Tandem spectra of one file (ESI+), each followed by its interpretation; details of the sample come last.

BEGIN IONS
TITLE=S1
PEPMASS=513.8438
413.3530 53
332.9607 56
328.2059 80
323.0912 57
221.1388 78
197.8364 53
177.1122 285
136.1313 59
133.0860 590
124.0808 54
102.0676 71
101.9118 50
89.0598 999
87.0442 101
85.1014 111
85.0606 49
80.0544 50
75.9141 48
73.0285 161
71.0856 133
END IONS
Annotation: Fragments with one fitting formula: 89.0598 C4H9O2+, 87.0442 C4H7O2+, 85.1014 C6H13+, 73.0285 C3H5O2+, 71.0856 C5H11+. Possible markers: 89.0598 (polyethylene glycol unit). No confident formula. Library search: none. Elutes at 6.2 min. Energy setting: 35.

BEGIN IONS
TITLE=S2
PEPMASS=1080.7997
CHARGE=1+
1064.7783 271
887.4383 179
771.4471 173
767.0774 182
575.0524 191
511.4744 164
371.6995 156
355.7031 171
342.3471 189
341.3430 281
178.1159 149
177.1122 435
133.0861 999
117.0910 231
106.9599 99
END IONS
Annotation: Best ion formula, uncertain: C54H114NO19+. This spectrum alone may not be enough to confirm it. (p = 0.59). Elutes at 6.0 min. Energy setting: 35.
Chance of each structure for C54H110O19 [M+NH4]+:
  24% CCCCCCCCCCCCCCCCCCOCCOCCOCCOCCOCCOCCOCCOCCOCCOCCOCCOCCOCCOCCOCCOCCOCCOCCO
  76% none of these
Peaks:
  117.0910 = C6H13O2+
  341.3430 = C22H45O2+

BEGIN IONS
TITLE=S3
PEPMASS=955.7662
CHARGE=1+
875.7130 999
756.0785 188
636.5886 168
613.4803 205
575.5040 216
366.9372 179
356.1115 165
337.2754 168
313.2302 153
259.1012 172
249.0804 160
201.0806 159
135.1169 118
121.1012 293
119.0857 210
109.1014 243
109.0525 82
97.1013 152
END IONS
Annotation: Fragments with one fitting formula: 135.1169 C10H15+, 121.1012 C9H13+, 119.0857 C9H11+, 109.1014 C8H13+, 97.1013 C7H13+. No confident formula. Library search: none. Elutes at 7.9 min. Energy setting: 35.

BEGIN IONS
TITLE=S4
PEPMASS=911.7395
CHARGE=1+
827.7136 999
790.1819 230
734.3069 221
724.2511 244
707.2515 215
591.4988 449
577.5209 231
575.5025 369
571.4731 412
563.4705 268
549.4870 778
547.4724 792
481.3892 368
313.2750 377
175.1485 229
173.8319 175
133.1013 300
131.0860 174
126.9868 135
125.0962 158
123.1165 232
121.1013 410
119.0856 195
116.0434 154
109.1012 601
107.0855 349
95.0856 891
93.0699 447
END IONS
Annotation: Fragments with one fitting formula: 131.0860 C10H11+, 125.0962 C8H13O+, 123.1165 C9H15+, 121.1013 C9H13+, 119.0856 C9H11+, 109.1012 C8H13+, 107.0855 C8H11+, 95.0856 C7H11+, 93.0699 C7H9+. No confident formula. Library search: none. Elutes at 8.1 min. Energy setting: 35.

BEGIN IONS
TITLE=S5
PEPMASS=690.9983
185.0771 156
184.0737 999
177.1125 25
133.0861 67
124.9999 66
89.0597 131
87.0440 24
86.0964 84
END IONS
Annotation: Fragments with one fitting formula: 89.0597 C4H9O2+, 86.0964 C5H12N+. No confident formula. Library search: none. The spectrum may be mixed. Elutes at 5.9 min. Energy setting: 35.

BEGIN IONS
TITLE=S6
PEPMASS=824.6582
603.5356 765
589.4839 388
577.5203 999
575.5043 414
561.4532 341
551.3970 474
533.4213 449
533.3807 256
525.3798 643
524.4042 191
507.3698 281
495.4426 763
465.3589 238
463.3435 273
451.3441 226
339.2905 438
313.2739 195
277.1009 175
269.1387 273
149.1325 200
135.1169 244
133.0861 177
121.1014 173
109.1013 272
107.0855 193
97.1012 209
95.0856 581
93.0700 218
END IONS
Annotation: Fragments with one fitting formula: 149.1325 C11H17+, 135.1169 C10H15+, 121.1014 C9H13+, 109.1013 C8H13+, 107.0855 C8H11+, 97.1012 C7H13+, 95.0856 C7H11+, 93.0700 C7H9+. No confident formula. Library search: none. The spectrum may be mixed. Elutes at 8.7 min. Energy setting: 35.

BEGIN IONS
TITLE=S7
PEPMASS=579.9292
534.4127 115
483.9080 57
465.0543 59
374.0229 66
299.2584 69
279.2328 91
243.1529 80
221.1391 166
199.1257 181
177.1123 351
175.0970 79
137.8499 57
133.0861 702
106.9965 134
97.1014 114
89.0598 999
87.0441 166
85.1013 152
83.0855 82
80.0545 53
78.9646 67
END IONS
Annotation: Fragments with one fitting formula: 97.1014 C7H13+, 89.0598 C4H9O2+, 87.0441 C4H7O2+, 85.1013 C6H13+, 83.0855 C6H11+. Possible markers: 89.0598 (polyethylene glycol unit). No confident formula. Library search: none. The spectrum may be mixed. Elutes at 5.7 min. Energy setting: 35.

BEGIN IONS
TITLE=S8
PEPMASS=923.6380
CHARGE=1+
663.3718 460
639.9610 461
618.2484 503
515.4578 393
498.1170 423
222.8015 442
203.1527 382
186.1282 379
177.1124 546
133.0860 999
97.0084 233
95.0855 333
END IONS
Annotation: Fragments with one fitting formula: 95.0855 C7H11+. No confident formula. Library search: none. The spectrum may be mixed. Elutes at 7.2 min. Energy setting: 35.

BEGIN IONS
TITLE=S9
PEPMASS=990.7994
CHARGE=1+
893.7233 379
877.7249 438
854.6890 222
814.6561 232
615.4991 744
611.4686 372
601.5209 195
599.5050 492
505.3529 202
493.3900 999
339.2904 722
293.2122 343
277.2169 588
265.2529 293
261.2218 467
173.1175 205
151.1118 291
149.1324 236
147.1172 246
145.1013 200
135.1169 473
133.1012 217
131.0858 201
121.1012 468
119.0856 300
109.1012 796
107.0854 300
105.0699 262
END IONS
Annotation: Fragments with one fitting formula: 173.1175 C9H17O3+, 151.1118 C10H15O+, 149.1324 C11H17+, 147.1172 C11H15+, 145.1013 C11H13+, 135.1169 C10H15+, 131.0858 C10H11+, 121.1012 C9H13+, 119.0856 C9H11+, 109.1012 C8H13+, 107.0854 C8H11+, 105.0699 C8H9+. No confident formula. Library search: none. Elutes at 8.1 min. Energy setting: 35.

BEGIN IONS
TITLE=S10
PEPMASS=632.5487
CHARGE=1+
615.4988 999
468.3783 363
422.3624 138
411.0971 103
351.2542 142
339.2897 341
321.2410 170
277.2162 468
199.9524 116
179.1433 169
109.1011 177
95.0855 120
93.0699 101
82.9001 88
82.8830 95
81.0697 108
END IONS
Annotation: Fragments with one fitting formula: 109.1011 C8H13+, 95.0855 C7H11+, 93.0699 C7H9+, 81.0697 C6H9+. No confident formula. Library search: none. Elutes at 5.9 min. Energy setting: 35.

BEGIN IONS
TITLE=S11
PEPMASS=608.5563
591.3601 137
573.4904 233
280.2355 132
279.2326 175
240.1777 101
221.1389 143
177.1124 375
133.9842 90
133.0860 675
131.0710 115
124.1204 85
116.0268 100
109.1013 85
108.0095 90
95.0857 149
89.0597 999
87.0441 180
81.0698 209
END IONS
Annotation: Fragments with one fitting formula: 131.0710 C6H11O3+, 109.1013 C8H13+, 95.0857 C7H11+, 89.0597 C4H9O2+, 87.0441 C4H7O2+, 81.0698 C6H9+. Possible markers: 89.0597 (polyethylene glycol unit). No confident formula. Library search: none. The spectrum may be mixed. Elutes at 8.1 min. Energy setting: 35.

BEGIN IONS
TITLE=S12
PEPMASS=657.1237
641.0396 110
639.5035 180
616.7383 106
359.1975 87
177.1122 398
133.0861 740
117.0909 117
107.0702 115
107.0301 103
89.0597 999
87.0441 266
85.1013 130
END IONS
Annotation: Fragments with one fitting formula: 117.0909 C6H13O2+, 107.0702 C4H11O3+, 89.0597 C4H9O2+, 87.0441 C4H7O2+, 85.1013 C6H13+. Possible markers: 89.0597 (polyethylene glycol unit). No confident formula. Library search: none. The spectrum may be mixed. Elutes at 6.8 min. Energy setting: 35.

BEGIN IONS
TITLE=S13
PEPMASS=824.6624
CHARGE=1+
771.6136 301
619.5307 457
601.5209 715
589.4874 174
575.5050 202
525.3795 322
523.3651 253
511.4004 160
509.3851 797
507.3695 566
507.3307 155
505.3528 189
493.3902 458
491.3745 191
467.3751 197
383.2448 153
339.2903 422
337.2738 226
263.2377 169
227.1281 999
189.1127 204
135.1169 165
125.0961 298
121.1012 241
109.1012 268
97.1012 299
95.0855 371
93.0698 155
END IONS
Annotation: Best ion formula, uncertain: C48H90NO9+. Elutes at 7.5 min. Energy setting: 35.
Peaks:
  93.0698 = C7H9+
  95.0855 = C7H11+
  97.1012 = C7H13+
  109.1012 = C8H13+
  121.1012 = C9H13+
  125.0961 = C8H13O+
  135.1169 = C10H15+
  189.1127 = C9H17O4+
  227.1281 = C12H19O4+
  263.2377 = C18H31O+
  337.2738 = C21H37O3+
  339.2903 = C21H39O3+
  383.2448 = C24H33NO3+•
  467.3751 = C28H51O5+
  491.3745 = C30H51O5+
  493.3902 = C30H53O5+
  507.3695 = C30H51O6+
  509.3851 = C30H53O6+
  511.4004 = C30H55O6+
  523.3651 = C30H51O7+
  525.3795 = C30H53O7+
  575.5050 = C37H67O4+
  601.5209 = C39H69O4+
  619.5307 = C39H71O5+
  771.6136 = C48H83O7+

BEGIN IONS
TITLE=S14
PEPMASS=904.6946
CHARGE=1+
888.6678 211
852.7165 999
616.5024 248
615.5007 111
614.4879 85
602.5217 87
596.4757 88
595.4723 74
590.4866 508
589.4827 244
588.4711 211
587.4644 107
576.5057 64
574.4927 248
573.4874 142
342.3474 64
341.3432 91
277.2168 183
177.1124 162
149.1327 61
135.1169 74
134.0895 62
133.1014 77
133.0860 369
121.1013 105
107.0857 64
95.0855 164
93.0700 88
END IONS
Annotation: Fragments with one fitting formula: 149.1327 C11H17+, 135.1169 C10H15+, 121.1013 C9H13+, 107.0857 C8H11+, 95.0855 C7H11+, 93.0700 C7H9+. No confident formula. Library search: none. Elutes at 8.3 min. Energy setting: 35.

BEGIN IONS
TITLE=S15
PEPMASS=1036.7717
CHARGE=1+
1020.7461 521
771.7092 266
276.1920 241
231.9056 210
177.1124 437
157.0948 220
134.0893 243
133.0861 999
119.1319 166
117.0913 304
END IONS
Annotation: [M+NH4]+ of C52H106O18; a weak lead is CCCCCCCCCCCCCCCCCCOCCOCCOCCOCCOCCOCCOCCOCCOCCOCCOCCOCCOCCOCCOCCOCCOCCO or something close to it. (p = 0.51). Elutes at 5.5 min. Energy setting: 35.
Chance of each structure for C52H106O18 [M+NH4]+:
  25% CCCCCCCCCCCCCCCCCCOCCOCCOCCOCCOCCOCCOCCOCCOCCOCCOCCOCCOCCOCCOCCOCCOCCO
  75% none of these
Peaks:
  117.0913 = C6H13O2+

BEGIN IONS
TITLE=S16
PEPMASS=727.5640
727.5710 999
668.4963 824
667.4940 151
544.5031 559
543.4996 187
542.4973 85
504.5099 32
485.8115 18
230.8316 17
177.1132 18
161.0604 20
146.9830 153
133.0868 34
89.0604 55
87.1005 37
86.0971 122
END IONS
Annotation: Fragments with one fitting formula: 89.0604 C4H9O2+, 86.0971 C5H12N+. No confident formula. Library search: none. Elutes at 6.4 min. Energy setting: 35.

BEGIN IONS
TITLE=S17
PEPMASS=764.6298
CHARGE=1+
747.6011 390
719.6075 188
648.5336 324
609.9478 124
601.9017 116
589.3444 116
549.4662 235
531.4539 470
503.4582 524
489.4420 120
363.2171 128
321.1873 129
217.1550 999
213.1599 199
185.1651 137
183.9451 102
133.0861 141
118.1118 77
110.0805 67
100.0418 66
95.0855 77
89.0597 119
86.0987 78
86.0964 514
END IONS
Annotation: Best ion formula, uncertain: C43H82N5O6+. (p = 0.53). Elutes at 6.0 min. Energy setting: 35.
Peaks:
  86.0964 = C5H12N+
  95.0855 = C7H11+
  185.1651 = C10H21N2O+
  213.1599 = C11H21N2O2+
  217.1550 = C10H21N2O3+
  489.4420 = C31H57N2O2+
  503.4582 = C32H59N2O2+
  531.4539 = C33H59N2O3+
  719.6075 = C42H79N4O5+
  747.6011 = C43H79N4O6+

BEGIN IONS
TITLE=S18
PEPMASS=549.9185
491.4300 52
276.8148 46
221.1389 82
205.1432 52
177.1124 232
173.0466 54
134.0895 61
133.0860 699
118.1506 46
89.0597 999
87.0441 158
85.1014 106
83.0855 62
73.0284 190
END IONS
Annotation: Fragments with one fitting formula: 89.0597 C4H9O2+, 87.0441 C4H7O2+, 85.1014 C6H13+, 83.0855 C6H11+, 73.0284 C3H5O2+. Possible markers: 89.0597 (polyethylene glycol unit). No confident formula. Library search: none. The spectrum may be mixed. Elutes at 6.9 min. Energy setting: 35.

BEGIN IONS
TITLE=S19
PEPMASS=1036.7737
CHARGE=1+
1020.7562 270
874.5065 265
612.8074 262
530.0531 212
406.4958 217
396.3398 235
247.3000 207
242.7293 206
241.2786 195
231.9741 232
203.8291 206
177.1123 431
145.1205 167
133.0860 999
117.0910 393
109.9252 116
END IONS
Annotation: Fragments with one fitting formula: 117.0910 C6H13O2+. No confident formula. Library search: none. Elutes at 6.9 min. Energy setting: 35.

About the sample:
Acquired on: Obitrap ID-X Tribrid
Sample metadata: run type: pooled QC; method: reversed-phase C18, positive ESI, lipidomics; material: Bone
Data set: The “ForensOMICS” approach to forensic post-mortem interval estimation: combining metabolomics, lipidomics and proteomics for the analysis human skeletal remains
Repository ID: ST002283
